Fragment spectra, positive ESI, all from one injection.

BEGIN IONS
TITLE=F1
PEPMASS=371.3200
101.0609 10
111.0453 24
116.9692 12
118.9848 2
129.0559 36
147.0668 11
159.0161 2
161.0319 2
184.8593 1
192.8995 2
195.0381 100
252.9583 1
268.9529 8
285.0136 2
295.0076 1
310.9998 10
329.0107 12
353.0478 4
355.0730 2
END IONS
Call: The ion is C22H43O4+. Much of the strong signal is not assigned to this ion. RT 44.1 min.

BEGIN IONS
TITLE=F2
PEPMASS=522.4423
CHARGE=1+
311.2869 12
504.7479 11
505.4200 100 C29H53N4O3+ (loss of NH3)
506.2816 2
END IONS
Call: Best ion formula, uncertain: C29H56N5O3+. Confidence 0.54. RT 44.5 min.
Structure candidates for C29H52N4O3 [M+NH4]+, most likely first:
- CC(CCC(=O)NCCCCNC(=N)N)C1CCC2C3CCC4CC(O)CCC4(C)C3CC(O)C12C (in silico) 12%
- other 88%

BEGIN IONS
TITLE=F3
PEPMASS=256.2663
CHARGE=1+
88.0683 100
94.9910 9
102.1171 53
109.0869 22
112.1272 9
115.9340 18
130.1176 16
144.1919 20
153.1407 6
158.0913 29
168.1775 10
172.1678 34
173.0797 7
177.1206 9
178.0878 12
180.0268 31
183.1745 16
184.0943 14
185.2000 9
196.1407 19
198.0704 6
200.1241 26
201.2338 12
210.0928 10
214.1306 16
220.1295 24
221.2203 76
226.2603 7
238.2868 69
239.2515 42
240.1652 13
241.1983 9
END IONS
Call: Best ion formula, uncertain: C16H34NO+. This scan alone may not settle the call. Much of the strong signal is not assigned to this ion. RT 42.2 min.

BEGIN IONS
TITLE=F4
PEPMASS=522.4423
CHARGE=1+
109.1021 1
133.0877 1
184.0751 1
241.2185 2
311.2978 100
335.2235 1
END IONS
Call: The ion is C28H60NO7+. RT 44.5 min.

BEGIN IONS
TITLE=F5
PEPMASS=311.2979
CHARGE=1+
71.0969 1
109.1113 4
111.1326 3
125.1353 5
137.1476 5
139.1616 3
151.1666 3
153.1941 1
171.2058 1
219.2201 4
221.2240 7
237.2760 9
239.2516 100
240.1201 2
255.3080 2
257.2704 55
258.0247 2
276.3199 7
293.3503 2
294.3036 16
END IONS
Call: The ion is C20H39O2+. This scan alone may not settle the call. Much of the strong signal is not assigned to this ion. RT 44.6 min.

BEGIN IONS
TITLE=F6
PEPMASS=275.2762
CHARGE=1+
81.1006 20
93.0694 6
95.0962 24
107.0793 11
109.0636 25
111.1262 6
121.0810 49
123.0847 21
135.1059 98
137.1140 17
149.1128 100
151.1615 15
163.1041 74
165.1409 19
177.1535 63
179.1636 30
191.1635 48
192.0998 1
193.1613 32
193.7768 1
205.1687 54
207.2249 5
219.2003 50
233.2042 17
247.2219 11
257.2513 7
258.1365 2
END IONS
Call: The ion is C20H35+. This scan alone may not settle the call. Much of the strong signal is not assigned to this ion. RT 42.6 min.

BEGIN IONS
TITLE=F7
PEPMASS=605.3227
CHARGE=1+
159.0365 5
187.1363 1
193.0754 1
197.1318 1
205.0817 1
213.1657 4
215.0721 10 C13H11O3+
223.0043 8
225.1436 2
241.0868 12
243.1438 6
271.2050 46
279.0746 40
281.1523 2
297.1050 14 C11H23O5P2+
319.1312 2
335.1780 100 C12H33O6P2+
336.0182 2
343.1027 4
353.1739 4
399.2637 3
437.1440 5
476.3927 10
493.2380 23
547.4818 1
549.2731 67
586.7033 1
587.6414 2
END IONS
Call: [M+H]+ of C33H50O6P2, probably Bis (2,4-di-tert-butylphenyl) pentaerythritol diphosphite, CC(C)(C)c1ccc(OP2OCC3(CO2)COP(Oc2ccc(C(C)(C)C)cc2C(C)(C)C)OC3)c(C(C)(C)C)c1. Likely class: Benzene and substituted derivatives. This scan alone may not settle the call. Confidence 0.73. RT 43.2 min.
Structure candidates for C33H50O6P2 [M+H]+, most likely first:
- Bis (2,4-di-tert-butylphenyl) pentaerythritol diphosphite, CC(C)(C)c1ccc(OP2OCC3(CO2)COP(Oc2ccc(C(C)(C)C)cc2C(C)(C)C)OC3)c(C(C)(C)C)c1 73%
- other 27%

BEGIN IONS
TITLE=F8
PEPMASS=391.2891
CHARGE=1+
93.0711 6 C7H9+
95.0865 23 C7H11+
97.0658 10 C6H9O+
97.1019 9 C7H13+
100.1139 3
107.0865 7 C8H11+
109.1023 26 C8H13+
111.0817 5 C7H11O+
111.1187 4 C8H15+
113.0974 4 C7H13O+
117.0114 6
121.1023 25 C9H13+
123.1180 9 C9H15+
126.1288 5
127.1131 4 C8H15O+
133.1024 5 C10H13+
135.1183 19 C10H15+
137.1338 6 C10H17+
139.1128 3
147.0226 4
149.0248 100 C8H5O3+
149.1339 13 C11H17+
151.1493 4 C11H19+
155.1452 3
161.1343 3
163.1492 4 C12H19+
167.0352 5 C8H7O4+
175.1527 3
177.1676 3
292.3031 5
293.3080 4
294.9521 2
317.2893 2
355.3388 7
363.3348 2
373.3507 33
END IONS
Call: Best ion formula, uncertain: C24H39O4+. Confidence 0.68. RT 44.2 min.

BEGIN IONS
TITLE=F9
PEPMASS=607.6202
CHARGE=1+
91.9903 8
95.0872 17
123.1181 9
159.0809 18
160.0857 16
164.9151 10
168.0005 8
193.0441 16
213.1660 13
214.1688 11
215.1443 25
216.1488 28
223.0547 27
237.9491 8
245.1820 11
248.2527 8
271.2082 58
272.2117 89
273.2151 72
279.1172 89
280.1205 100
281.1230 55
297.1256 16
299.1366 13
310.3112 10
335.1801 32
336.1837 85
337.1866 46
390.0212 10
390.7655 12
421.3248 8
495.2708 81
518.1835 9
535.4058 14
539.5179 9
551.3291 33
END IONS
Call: Small ions: 123.1181 C9H15+, 95.0872 C7H11+. RT 42.6 min.

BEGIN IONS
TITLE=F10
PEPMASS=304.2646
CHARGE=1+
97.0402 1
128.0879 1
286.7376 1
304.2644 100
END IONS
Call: Best ion formula, uncertain: C18H35NNaO+. This ion alone may not settle the call. RT 45.1 min.

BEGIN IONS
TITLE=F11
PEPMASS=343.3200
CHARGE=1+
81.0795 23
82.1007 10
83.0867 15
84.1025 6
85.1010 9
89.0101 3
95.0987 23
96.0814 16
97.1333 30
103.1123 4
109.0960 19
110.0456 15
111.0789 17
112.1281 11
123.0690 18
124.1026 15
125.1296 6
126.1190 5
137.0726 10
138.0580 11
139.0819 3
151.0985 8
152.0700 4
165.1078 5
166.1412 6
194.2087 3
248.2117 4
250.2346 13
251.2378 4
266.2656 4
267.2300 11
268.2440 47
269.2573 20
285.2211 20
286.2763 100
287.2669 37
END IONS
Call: Small ions: 96.0814 C6H10N+, 85.1010 C6H13+, 83.0867 C6H11+. RT 43.1 min.

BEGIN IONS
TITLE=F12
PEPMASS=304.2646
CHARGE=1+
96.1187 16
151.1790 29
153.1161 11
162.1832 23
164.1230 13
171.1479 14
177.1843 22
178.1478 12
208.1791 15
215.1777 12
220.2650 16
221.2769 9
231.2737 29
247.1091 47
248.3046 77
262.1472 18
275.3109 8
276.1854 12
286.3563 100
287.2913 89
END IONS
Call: The ion is C18H35NNaO+. This ion alone may not settle the call. RT 45.1 min.

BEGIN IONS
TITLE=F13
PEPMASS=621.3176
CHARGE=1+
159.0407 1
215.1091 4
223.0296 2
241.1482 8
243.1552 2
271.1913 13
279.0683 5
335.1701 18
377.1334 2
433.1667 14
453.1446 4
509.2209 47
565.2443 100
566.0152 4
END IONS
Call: The ion is C33H51O7P2+. This scan alone may not settle the call. RT 43.8 min.

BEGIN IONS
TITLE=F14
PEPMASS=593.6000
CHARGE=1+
114.8934 3
178.0715 4
182.8439 3
284.2984 8 C18H38NO+
309.3298 18 C20H41N2+
310.3134 100 C20H40NO+
323.8227 3
324.0316 3
325.0371 3
327.3403 36 C20H43N2O+
328.2498 3
452.9235 3
509.1748 6
529.0020 3
566.3560 3
END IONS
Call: [M+H]+ of C38H76N2O2; probably CCCCCCCCCCCCCCCCCC(=O)NCCNC(=O)CCCCCCCCCCCCCCCCC or a near isomer. Likely class: Fatty Acyls. Confidence 0.73. RT 44.0 min.
Structure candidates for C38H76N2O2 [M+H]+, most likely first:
- CCCCCCCCCCCCCCCCCC(=O)NCCNC(=O)CCCCCCCCCCCCCCCCC 73%
- other 27%

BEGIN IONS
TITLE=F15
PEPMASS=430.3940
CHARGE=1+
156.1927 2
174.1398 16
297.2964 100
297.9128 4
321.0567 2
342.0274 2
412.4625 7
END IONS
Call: The ion is C25H52NO4+. This scan alone may not settle the call. Much of the strong signal is not assigned to this ion. RT 45.1 min.

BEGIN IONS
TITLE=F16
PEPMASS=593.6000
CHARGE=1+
114.8717 4
115.8695 4
284.2953 6
309.3293 24 C20H41N2+
310.3131 100 C20H40NO+
311.2971 56 C20H39O2+
327.3401 44 C20H43N2O+
351.1309 4
473.4385 4
536.1382 4
END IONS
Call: Best ion formula, uncertain: C38H77N2O2+. This scan alone may not settle the call. Confidence 0.55. RT 42.9 min.
Structure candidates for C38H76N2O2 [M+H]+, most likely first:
- CCCCCCCCCCCCCCCCCC(=O)NCCNC(=O)CCCCCCCCCCCCCCCCC 30%
- other 70%

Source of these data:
Organism or sample type: Mus musculus
MS platform: LTQ Orbitrap Velos
Preparation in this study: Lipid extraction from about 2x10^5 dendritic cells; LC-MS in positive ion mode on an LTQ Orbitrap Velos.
Material: dendritic cells
Time: 4 h
Method: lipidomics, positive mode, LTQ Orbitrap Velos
Treatment: mock inoculum
Data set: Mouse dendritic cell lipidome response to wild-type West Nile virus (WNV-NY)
Keywords: omics, proteomics, West Nile virus
